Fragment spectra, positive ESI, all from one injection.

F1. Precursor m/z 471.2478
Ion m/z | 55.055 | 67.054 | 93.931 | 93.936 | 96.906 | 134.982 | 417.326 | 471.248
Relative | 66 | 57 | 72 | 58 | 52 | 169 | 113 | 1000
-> The ion is C22H41NaO7P+. This ion alone may not settle the call. Elutes at 6.8 min.

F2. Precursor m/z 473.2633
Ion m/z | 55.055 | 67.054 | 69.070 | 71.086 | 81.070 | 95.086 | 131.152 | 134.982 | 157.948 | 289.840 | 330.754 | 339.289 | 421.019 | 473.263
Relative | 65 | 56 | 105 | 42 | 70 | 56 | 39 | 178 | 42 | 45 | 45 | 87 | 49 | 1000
label | C4H7+ | C5H7+ | C5H9+ | C5H11+ | C6H9+ | C7H11+ | - | CH5NaO4P+ | - | - | - | C21H39O3+ (loss of CH4NaO4P) | - | C22H43NaO7P+ (precursor)
-> Tentative composition C22H43NaO7P+. Elutes at 8.7 min.
Possible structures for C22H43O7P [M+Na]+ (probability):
  CCCCCCCCC=CCCCCCCCC(=O)OC(CO)COP(=O)(O)OC 0.29
  other 0.71

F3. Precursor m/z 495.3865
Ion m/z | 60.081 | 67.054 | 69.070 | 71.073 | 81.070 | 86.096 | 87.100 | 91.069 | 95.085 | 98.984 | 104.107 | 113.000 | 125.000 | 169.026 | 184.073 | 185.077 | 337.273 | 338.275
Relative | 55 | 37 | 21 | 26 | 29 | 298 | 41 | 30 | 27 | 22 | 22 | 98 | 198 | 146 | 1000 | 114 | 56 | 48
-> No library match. No confident formula. Low-mass fragments fit 86.096 C5H12N+, 60.081 C3H10N+. Elutes at 7.0 min.

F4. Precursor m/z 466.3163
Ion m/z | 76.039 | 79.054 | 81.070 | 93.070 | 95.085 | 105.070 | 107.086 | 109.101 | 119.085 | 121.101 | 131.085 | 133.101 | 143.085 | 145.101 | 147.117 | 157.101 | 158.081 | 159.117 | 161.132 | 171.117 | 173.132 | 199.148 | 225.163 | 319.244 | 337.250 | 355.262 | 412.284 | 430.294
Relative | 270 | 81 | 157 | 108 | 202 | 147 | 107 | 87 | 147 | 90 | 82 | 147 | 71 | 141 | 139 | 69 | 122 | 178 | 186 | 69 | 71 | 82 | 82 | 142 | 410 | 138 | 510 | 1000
label | C2H6NO2+ | C6H7+ | C6H9+ | C7H9+ | C7H11+ | C8H9+ | C8H11+ | C8H13+ | C9H11+ | C9H13+ | C10H11+ | C10H13+ | C11H11+ | C11H13+ | C11H15+ | C12H13+ | C7H12NO3+ (*C(C)CCC(=O)NCC(=O)O) | C12H15+ | C12H17+ | C13H15+ | C13H17+ | C15H19+ | C17H21+ | - | - | C24H35O2+ (loss of C2H9NO4) | C26H38NO3+ (loss of 3 H2O) | C26H40NO4+ (loss of 2 H2O)
-> [M+H]+ of C26H43NO6, probably glycocholic acid, CC(CCC(=O)NCC(=O)O)C1CCC2C3C(O)CC4CC(O)CCC4(C)C3CC(O)C12C. Elutes at 5.2 min.
Possible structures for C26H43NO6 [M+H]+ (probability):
  glycocholic acid, CC(CCC(=O)NCC(=O)O)C1CCC2C3C(O)CC4CC(O)CCC4(C)C3CC(O)C12C 0.75
  CC(CCC(=O)NCC(=O)O)C1CCC2C3(O)CCC4CC(O)CCC4(C)C3CC(O)C12C 0.03
  other 0.22

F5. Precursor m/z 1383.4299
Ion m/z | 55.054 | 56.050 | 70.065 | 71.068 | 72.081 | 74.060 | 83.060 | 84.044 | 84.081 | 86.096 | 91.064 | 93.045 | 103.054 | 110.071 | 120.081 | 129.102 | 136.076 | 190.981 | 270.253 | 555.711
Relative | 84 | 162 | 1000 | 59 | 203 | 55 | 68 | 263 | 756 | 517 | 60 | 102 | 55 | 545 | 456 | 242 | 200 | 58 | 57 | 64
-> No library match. No confident formula. Low-mass fragments fit 136.076 C8H10NO+, 129.102 C6H13N2O+, 120.081 C8H10N+, 110.071 C5H8N3+, 103.054 C8H7+, 93.045 C5H5N2+, 86.096 C5H12N+, 84.081 C5H10N+, 84.044 C4H6NO+, 83.060 C4H7N2+, 74.060 C3H8NO+, 72.081 C4H10N+, 70.065 C4H8N+, 56.050 C3H6N+, 55.054 C4H7+. Commonly read as 136.076 (tyrosine immonium), 120.081 (phenylalanine immonium), 110.071 (histidine immonium), though other structures fit. Elutes at 4.9 min.

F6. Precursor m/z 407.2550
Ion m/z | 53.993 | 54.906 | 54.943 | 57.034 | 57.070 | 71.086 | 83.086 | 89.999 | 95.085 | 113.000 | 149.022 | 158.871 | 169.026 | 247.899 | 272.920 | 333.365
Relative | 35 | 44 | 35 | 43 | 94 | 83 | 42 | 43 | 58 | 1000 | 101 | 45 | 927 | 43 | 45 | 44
label | - | - | - | C3H5O+ | C4H9+ | C5H11+ | C6H11+ | - | C7H11+ | CH6O4P+ | C8H5O3+ | - | C4H10O5P+ | - | - | -
-> Ion C20H40O6P+, likely [M+H]+ of C20H39O6P; structure open. Elutes at 8.3 min.
Possible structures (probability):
  CCCCCCCCCCCCCCCC(=O)OCC1COP(=O)(OC)O1 as [M+H]+ (in silico) 0.16
  CCCCCCCCCCCCCCCC(=O)OCC(O)COP(=O)(O)OC as [M+H-H2O]+ 0.09
  other 0.75

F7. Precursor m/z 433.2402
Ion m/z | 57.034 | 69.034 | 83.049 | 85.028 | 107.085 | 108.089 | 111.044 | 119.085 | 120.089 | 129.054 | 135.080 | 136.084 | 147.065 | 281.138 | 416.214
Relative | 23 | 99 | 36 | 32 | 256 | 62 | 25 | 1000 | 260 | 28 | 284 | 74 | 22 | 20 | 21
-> Tentative composition C24H34NO6+. The selected precursor is its M+1 isotope peak. Elutes at 6.7 min.

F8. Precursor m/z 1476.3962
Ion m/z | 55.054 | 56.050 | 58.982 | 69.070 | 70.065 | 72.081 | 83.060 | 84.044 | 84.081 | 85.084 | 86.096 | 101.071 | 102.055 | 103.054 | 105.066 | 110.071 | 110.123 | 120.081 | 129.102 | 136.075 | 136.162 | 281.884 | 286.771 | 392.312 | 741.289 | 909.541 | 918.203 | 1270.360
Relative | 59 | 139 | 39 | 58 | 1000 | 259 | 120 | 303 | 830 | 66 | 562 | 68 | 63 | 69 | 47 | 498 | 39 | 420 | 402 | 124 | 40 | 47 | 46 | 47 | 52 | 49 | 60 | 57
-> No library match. No confident formula. Low-mass fragments fit 136.075 C8H10NO+, 129.102 C6H13N2O+, 120.081 C8H10N+, 110.071 C5H8N3+, 103.054 C8H7+, 102.055 C4H8NO2+, 101.071 C4H9N2O+, 86.096 C5H12N+, 84.081 C5H10N+, 84.044 C4H6NO+, 83.060 C4H7N2+, 72.081 C4H10N+, 70.065 C4H8N+, 69.070 C5H9+, 56.050 C3H6N+, 55.054 C4H7+. Commonly read as 120.081 (phenylalanine immonium), 110.071 (histidine immonium), 86.096 (leucine or isoleucine immonium), though other structures fit. Elutes at 4.9 min.

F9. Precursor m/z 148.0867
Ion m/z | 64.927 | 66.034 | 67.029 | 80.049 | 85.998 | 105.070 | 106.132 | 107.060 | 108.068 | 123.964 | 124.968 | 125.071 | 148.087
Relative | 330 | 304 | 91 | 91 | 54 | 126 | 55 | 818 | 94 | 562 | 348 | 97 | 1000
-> The ion is C8H10N3+. Elutes at 9.4 min.

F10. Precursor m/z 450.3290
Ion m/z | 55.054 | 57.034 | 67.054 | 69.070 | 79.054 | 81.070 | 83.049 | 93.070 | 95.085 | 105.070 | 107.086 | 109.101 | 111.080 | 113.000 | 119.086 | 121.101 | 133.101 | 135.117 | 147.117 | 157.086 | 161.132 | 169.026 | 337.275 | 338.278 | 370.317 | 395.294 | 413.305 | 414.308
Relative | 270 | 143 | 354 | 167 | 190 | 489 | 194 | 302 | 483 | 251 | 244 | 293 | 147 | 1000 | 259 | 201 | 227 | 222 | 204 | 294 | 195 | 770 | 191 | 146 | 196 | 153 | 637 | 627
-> The ion is C27H45O5+. The selected precursor is its M+1 isotope peak. Elutes at 7.1 min.

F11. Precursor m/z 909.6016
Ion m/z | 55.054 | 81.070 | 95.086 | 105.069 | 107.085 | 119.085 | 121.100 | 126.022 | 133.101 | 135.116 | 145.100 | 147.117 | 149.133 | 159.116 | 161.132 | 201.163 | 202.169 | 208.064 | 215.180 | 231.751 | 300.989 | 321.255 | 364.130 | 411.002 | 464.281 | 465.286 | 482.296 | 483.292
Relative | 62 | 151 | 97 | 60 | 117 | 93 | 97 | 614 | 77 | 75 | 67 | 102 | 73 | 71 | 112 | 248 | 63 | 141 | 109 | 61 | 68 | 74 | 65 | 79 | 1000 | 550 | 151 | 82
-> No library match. No confident formula. Low-mass fragments fit 161.132 C12H17+, 159.116 C12H15+, 149.133 C11H17+, 147.117 C11H15+, 135.116 C10H15+, 119.085 C9H11+, 107.085 C8H11+, 105.069 C8H9+, 95.086 C7H11+, 81.070 C6H9+, 55.054 C4H7+. Elutes at 6.2 min.

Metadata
Species: Mus musculus
Instrument: Q Exactive
Genotype: Baat knockout
Extract: 70% methanol
Material: gallbladder
Data set: BAAT knockout mouse metabolome
Keywords: Mouse, bile acid, BAAT
